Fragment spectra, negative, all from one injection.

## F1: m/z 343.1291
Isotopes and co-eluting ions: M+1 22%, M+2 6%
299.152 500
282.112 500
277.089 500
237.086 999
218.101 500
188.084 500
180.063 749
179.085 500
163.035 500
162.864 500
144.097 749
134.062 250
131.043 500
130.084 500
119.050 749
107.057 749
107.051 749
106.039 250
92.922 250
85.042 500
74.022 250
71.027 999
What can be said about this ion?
Fragments with one fitting formula: 107.051 C7H7O-, 85.042 C3H5N2O-. Elutes at 3.8 min.

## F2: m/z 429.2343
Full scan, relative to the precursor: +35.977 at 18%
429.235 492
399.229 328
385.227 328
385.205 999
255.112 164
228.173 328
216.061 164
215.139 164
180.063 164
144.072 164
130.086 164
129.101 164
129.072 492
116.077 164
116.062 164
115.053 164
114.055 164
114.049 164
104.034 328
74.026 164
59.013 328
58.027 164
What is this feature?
Fragments with one fitting formula: 129.072 C10H9-, 104.034 C3H6NO3-, 74.026 C2H4NO2-, 59.013 C2H3O2-. Elutes at 3.8 min.

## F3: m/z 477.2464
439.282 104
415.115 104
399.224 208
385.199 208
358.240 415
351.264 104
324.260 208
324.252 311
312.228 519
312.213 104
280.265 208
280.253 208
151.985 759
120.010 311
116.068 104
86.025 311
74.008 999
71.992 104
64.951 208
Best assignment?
Fragments with one fitting formula: 86.025 C3H4NO2-. Candidate ion formulas, none certain: C22H41N2O5S2-, score 0.14. Elutes at 3.8 min.

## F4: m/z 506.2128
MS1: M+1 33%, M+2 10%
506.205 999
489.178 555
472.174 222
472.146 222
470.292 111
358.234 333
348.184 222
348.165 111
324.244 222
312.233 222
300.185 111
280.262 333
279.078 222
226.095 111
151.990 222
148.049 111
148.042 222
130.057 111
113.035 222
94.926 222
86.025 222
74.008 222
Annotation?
Fragments with one fitting formula: 113.035 C4H5N2O2-, 86.025 C3H4NO2-. Elutes at 3.8 min.

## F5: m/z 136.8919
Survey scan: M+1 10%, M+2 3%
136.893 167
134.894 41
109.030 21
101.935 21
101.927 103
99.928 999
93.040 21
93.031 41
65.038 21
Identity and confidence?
Likely inorganic or metal-containing ion. Elutes at 3.8 min.

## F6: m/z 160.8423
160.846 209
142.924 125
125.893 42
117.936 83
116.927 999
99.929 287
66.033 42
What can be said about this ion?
Likely inorganic or metal-containing ion. A better scan would help confirm this. Elutes at 3.8 min.

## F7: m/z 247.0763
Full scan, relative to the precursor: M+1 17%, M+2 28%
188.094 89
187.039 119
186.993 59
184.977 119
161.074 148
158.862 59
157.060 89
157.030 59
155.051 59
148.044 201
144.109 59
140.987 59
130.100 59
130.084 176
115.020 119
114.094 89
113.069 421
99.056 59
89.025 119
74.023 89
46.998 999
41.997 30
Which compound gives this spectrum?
Fragments with one fitting formula: 114.094 C6H12NO-, 99.056 C4H7N2O-, 74.023 C2H4NO2-. Elutes at 3.8 min.

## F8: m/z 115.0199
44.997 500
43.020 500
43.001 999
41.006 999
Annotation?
Best ion formula, uncertain: C8H3O-. May be an in-source fragment. Much of the strong signal is not assigned to this ion. Elutes at 3.8 min.

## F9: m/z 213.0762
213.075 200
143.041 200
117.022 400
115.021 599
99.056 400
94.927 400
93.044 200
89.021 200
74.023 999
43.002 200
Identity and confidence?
Fragments with one fitting formula: 74.023 C2H4NO2-. Elutes at 3.8 min.

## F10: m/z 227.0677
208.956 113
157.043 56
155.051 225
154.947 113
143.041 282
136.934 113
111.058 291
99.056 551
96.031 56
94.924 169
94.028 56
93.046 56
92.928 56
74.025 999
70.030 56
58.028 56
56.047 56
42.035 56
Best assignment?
Candidate ion formulas, none certain: C9H11N2O5-, score 0.51. The first would be C9H12N2O5 as [M-H]-. Assuming C9H11N2O5-: peaks explained: 99.056 C4H7N2O-, 96.031 CH6NO4-, 93.046 C5H5N2-, 74.025 C2H4NO2-, 70.030 C3H4NO-, 42.035 C2H4N-. The spectrum may be mixed. Elutes at 3.8 min.

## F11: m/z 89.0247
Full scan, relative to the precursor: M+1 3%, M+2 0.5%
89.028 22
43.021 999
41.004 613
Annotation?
The ion is C3H5O3-. A better scan would help confirm this. Elutes at 3.8 min.

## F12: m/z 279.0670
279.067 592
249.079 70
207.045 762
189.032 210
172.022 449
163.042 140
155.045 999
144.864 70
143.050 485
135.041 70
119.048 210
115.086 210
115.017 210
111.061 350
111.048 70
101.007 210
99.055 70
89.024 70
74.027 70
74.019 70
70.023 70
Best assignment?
Fragments with one fitting formula: 89.024 C3H5O3-. Elutes at 3.8 min.

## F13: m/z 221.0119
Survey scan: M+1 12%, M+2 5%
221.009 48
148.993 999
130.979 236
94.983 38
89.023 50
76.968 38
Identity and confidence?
Likely metal adduct ion. Elutes at 3.9 min.

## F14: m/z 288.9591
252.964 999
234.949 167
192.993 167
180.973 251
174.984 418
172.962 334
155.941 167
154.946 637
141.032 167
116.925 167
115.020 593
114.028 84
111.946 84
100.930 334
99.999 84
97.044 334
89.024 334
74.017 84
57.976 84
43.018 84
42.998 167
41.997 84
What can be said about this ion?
Fragments with one fitting formula: 43.018 C2H3O-. The spectrum may be mixed. Elutes at 3.9 min.

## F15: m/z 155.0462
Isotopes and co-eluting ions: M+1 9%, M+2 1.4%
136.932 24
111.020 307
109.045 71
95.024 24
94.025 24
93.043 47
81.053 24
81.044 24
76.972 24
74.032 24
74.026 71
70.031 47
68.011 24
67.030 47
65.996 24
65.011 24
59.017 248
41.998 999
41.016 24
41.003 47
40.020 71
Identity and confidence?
Best ion formula, uncertain: C6H7N2O3-. Elutes at 3.9 min.
Peaks:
- 40.020 C2H2N-
- 41.003 C2HO-
- 41.998 CNO-
- 67.030 C3H3N2- (C3H4O3 lost)
- 74.026 C2H4NO2- (C4H3NO lost)
- 111.020 C4H3N2O2- (C2H4O lost)

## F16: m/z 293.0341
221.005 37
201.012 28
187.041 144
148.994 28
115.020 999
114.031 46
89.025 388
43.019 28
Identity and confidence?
Candidate ion formulas, none certain: C11H9N4O4S-, score 0.41. Elutes at 3.9 min.

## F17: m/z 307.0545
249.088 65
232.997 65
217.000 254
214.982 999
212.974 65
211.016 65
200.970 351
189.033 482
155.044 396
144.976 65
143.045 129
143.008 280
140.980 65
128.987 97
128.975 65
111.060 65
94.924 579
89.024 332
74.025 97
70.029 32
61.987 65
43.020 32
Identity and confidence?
Fragments with one fitting formula: 143.045 C5H7N2O3-, 89.024 C3H5O3-, 74.025 C2H4NO2-. Elutes at 3.9 min.

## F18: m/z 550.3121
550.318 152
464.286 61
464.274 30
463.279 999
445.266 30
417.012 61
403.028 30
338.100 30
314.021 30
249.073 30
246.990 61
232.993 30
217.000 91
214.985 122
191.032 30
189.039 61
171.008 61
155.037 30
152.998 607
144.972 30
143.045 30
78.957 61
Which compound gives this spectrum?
The ion is C26H49NO9P-. Elutes at 3.9 min.

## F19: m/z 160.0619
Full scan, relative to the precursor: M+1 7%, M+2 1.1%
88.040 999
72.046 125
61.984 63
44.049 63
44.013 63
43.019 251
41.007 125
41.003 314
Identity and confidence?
Tentatively 2-(2-hydroxypropanoylamino)propanoic acid, CC(O)C(=O)NC(C)C(=O)O (C6H11NO4, [M-H]-). Likely class: Carboxylic acids and derivatives. Elutes at 3.9 min.
Peaks:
- 41.003 C2HO-
- 43.019 C2H3O-
- 44.013 CH2NO-
- 72.046 C3H6NO- (C3H4O3 lost)
- 88.040 C3H6NO2- (C3H4O2 lost)
Candidates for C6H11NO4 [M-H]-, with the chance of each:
- 2-(2-hydroxypropanoylamino)propanoic acid, CC(O)C(=O)NC(C)C(=O)O, p=0.56
- none of these, p=0.44

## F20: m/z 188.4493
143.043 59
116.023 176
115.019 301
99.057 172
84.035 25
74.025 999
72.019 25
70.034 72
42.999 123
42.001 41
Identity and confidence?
No confident match or formula. The spectrum may be mixed. Elutes at 3.9 min.

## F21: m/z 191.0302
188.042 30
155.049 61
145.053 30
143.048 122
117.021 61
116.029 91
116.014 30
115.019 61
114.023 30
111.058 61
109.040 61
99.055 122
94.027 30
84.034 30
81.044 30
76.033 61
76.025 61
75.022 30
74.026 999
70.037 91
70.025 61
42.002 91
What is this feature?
Fragments with one fitting formula: 74.026 C2H4NO2-. Candidate ion formulas, none certain: C5H7N2O6-, score 0.23. Elutes at 3.9 min.

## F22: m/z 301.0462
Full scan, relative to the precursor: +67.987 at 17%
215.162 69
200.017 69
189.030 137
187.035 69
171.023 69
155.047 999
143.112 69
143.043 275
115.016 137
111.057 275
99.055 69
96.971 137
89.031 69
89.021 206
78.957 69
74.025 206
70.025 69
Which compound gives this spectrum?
Fragments with one fitting formula: 111.057 C5H7N2O-, 74.025 C2H4NO2-. Elutes at 3.9 min.

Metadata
Species: Homo sapiens
Acquired on: ABI Sciex 6600 TripleTOF
Preparation in this study: Cells washed with PBS, extracted with cold methanol/acetonitrile (1:1), dried, redissolved in acetonitrile/water; HILIC (BEH Amide) with ammonium acetate/hydroxide and acetonitrile gradient; AB Sciex 6600 TripleTOF, positive and negative modes.
Strain: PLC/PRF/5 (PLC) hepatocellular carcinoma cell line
Material: Cultured cells
Genotype: wild type
This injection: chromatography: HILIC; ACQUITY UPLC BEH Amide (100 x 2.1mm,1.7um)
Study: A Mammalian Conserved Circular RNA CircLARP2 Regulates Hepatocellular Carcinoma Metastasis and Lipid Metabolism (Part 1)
